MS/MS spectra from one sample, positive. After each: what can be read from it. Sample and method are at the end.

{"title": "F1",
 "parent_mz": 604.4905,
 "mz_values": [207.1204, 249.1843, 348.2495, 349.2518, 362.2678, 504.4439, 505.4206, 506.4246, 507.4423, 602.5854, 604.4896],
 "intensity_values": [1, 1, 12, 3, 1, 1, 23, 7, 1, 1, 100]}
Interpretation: Best ion formula, uncertain: C35H67NNaO5+. Another ion of the same compound would help confirm this. (p = 0.80). It comes off at 10.8 min.

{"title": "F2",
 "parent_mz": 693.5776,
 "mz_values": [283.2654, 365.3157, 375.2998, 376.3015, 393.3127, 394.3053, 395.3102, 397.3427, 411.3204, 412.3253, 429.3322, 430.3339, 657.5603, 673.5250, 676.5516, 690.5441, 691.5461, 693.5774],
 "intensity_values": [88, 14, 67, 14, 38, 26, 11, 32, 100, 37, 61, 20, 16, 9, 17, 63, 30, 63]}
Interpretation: Best ion formula, uncertain: C46H77O4+. A better scan would help confirm this. Much of the strong signal is not assigned to this ion. It comes off at 11.2 min.

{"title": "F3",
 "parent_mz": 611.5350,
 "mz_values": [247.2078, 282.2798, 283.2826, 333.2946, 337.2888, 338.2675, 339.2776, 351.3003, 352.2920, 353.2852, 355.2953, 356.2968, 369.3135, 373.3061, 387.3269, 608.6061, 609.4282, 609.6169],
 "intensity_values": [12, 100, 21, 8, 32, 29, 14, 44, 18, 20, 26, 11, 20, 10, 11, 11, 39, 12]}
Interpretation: A weak lead: Cer 36:3;O4, C36H67NO5, [M+NH4]+. A better scan would help confirm this. (p = 0.53). It comes off at 11.1 min.

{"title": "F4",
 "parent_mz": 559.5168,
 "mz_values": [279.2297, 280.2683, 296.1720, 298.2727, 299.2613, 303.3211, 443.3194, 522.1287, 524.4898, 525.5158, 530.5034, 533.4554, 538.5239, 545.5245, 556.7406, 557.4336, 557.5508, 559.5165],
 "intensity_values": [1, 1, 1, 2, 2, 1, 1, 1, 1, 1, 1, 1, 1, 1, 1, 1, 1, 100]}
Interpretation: Ion formula C34H68N2NaO2+; adduct and structure open. Another ion of the same compound would help confirm this. It comes off at 11.3 min.

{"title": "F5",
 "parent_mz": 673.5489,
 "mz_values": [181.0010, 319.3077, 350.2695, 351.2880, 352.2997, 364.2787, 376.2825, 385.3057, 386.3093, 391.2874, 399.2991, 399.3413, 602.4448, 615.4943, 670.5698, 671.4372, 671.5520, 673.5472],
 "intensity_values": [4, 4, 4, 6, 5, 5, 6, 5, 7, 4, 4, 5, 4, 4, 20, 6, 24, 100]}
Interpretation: Ion formula C39H74N2NaO5+; adduct and structure open. Another ion of the same compound would help confirm this. It comes off at 11.5 min.

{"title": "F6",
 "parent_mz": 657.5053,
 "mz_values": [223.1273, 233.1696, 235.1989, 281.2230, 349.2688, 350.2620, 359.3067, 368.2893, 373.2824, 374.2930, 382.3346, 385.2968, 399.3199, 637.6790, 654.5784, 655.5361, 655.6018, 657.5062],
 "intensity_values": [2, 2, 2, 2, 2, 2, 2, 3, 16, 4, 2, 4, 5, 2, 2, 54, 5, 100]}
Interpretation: Best ion formula, uncertain: C39H70NaO6+. Another ion of the same compound would help confirm this. It comes off at 11.3 min.

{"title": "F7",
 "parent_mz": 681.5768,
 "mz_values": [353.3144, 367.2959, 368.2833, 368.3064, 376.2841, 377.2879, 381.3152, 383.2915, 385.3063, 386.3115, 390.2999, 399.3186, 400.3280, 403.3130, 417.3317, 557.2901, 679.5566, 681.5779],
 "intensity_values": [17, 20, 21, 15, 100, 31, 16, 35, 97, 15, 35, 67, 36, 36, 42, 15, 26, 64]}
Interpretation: Best ion formula, uncertain: C40H77N2O6+. A better scan would help confirm this. It comes off at 11.1 min.

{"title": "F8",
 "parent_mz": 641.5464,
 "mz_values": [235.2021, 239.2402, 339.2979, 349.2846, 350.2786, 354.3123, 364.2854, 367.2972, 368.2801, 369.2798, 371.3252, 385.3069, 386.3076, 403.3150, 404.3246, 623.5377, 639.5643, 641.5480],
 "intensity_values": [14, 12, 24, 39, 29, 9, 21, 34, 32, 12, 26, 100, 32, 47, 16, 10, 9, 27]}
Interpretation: Losses from the precursor: H2O to 623.5377. Likely formula C37H72N2O6 ([M+H]+, ion C37H73N2O6+). (p = 0.85). It comes off at 11.4 min.

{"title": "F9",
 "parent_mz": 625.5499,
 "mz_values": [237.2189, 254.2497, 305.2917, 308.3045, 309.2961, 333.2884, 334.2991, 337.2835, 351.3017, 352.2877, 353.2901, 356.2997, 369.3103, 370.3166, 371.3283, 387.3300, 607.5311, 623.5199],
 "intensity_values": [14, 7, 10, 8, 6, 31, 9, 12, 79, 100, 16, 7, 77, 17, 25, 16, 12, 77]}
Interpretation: Best ion formula, uncertain: C37H73N2O5+. A better scan would help confirm this. It comes off at 11.5 min.

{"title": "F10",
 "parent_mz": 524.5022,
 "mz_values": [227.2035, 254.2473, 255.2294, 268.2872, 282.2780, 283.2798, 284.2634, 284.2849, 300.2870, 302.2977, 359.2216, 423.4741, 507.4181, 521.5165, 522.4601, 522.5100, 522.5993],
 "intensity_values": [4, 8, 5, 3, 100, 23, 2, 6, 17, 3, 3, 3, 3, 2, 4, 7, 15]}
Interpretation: Best ion formula, uncertain: C33H66NO3+. (p = 0.69). It comes off at 11.4 min.

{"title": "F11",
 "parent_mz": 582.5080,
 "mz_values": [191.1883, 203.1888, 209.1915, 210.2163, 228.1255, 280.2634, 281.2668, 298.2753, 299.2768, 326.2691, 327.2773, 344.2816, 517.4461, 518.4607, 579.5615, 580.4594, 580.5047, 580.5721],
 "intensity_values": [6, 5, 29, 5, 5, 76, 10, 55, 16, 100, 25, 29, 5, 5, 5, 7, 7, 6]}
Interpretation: Likely formula C35H67NO5 ([M+H]+, ion C35H68NO5+). (p = 0.71). It comes off at 10.8 min.

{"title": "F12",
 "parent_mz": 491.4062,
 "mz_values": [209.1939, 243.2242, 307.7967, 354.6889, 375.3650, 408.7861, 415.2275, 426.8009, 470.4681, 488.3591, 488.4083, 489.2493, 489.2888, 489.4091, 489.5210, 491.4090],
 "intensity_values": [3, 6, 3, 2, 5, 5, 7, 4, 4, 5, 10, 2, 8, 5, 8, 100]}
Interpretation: Best ion formula, uncertain: C29H56NaO4+. Another ion of the same compound would help confirm this. It comes off at 11.3 min.

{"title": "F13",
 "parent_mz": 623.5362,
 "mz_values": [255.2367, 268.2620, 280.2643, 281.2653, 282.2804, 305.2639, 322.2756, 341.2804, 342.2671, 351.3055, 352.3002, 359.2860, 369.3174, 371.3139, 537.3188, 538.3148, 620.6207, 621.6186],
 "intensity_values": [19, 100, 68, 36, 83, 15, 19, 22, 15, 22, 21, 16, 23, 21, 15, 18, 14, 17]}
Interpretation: Ion formula C37H71N2O5+; adduct and structure open. A better scan would help confirm this. It comes off at 10.8 min.

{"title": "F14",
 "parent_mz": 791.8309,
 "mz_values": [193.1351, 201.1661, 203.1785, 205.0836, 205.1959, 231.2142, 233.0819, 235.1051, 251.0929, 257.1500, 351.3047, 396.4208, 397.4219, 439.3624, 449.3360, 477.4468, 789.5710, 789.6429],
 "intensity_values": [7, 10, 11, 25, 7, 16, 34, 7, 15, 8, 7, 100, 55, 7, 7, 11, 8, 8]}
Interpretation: Best ion formula, uncertain: C52H107N2O2+. A better scan would help confirm this. It comes off at 10.8 min.

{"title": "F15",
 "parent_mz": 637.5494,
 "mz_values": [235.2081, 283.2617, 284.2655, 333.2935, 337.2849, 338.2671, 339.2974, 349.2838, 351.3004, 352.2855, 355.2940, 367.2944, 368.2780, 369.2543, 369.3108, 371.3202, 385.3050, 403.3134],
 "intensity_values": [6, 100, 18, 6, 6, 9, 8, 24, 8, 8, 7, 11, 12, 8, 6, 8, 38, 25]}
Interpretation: Best ion formula, uncertain: C38H73N2O5+. A better scan would help confirm this. (p = 0.71). It comes off at 10.9 min.

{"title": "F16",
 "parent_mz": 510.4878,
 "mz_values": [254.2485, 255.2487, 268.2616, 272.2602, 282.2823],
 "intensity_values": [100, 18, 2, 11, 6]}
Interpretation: Best ion formula, uncertain: C32H64NO3+. A better scan would help confirm this. (p = 0.81). It comes off at 11.2 min.

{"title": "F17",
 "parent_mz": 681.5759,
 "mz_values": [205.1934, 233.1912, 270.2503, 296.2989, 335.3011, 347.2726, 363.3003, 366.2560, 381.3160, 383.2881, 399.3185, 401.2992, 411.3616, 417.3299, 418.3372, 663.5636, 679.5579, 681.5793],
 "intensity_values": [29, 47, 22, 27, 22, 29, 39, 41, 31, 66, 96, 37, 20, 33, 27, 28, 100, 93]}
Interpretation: Losses from the precursor: H2O to 663.5636. Best ion formula, uncertain: C40H77N2O6+. A better scan would help confirm this. It comes off at 10.8 min.

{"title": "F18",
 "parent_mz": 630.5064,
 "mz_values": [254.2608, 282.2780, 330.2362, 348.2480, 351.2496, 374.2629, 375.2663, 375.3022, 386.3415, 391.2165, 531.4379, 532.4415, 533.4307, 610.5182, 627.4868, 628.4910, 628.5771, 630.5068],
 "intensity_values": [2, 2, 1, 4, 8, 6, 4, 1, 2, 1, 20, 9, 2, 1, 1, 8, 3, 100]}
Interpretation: Best ion formula, uncertain: C37H69NNaO5+. It comes off at 10.9 min.

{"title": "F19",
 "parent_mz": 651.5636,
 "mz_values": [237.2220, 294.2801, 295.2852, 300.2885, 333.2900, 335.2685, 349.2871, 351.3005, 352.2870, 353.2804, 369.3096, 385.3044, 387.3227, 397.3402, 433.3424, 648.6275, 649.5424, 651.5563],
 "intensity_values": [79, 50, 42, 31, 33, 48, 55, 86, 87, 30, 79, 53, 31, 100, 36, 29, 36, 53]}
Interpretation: Candidate ion formulas, none certain: C39H75N2O5+ (score 0.12, explains 84%). It comes off at 11.0 min.

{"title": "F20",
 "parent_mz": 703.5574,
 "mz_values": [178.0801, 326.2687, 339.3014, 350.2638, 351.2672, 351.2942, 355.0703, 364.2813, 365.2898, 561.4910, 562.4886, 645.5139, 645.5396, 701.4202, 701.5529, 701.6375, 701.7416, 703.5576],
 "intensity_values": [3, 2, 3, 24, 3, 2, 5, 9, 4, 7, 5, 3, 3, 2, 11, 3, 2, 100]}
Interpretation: Best ion formula, uncertain: C40H76N2NaO6+. Another ion of the same compound would help confirm this. It comes off at 10.8 min.

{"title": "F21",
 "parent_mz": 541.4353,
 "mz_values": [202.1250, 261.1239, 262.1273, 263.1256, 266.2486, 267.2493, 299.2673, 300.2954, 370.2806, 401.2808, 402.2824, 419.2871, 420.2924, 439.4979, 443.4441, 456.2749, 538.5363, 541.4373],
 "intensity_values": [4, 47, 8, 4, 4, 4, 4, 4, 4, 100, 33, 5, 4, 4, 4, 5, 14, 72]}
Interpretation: Best ion formula, uncertain: C30H63NaO4P+. A better scan would help confirm this. It comes off at 11.1 min.

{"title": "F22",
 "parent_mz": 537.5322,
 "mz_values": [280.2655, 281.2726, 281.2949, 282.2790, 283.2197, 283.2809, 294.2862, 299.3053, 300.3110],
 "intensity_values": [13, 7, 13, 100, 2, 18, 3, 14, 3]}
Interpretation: Tentatively N-[2-(hexadecanoylamino)ethyl]hexadecanamide, CCCCCCCCCCCCCCCC(=O)NCCNC(=O)CCCCCCCCCCCCCCC or a related isomer (C34H68N2O2, [M+H]+). A better scan would help confirm this. (p = 0.69). It comes off at 11.3 min.
Candidates for C34H68N2O2 [M+H]+, with the chance of each: N-[2-(hexadecanoylamino)ethyl]hexadecanamide, CCCCCCCCCCCCCCCC(=O)NCCNC(=O)CCCCCCCCCCCCCCC 69% | something else 31%

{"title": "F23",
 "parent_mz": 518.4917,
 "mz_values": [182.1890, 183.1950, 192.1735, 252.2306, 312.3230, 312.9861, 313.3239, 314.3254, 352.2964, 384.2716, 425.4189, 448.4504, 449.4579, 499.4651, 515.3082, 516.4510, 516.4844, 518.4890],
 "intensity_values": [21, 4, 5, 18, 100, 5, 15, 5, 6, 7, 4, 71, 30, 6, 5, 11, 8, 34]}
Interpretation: Best ion formula, uncertain: C34H64NO2+. A better scan would help confirm this. It comes off at 10.7 min.

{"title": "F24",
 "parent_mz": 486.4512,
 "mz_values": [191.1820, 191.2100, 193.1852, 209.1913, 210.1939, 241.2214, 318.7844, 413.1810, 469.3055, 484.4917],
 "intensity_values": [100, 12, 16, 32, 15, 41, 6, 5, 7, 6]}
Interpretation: Best ion formula, uncertain: C29H60NO4+. A better scan would help confirm this. Much of the strong signal is not assigned to this ion. It comes off at 11.3 min.

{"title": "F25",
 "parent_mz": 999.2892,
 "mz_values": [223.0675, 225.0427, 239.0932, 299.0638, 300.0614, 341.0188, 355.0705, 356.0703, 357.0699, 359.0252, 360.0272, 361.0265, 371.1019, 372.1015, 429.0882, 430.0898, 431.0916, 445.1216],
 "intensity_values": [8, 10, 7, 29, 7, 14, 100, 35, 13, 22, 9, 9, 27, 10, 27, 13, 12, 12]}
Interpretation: Likely siloxane background ion. (p = 0.95). It comes off at 11.5 min.

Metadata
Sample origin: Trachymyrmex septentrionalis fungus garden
Mass spectrometer: maXis
Extract: dichloromethane/methanol
Method: C18 reversed phase, ESI, maXis Q-TOF
Material: fungus garden
Title: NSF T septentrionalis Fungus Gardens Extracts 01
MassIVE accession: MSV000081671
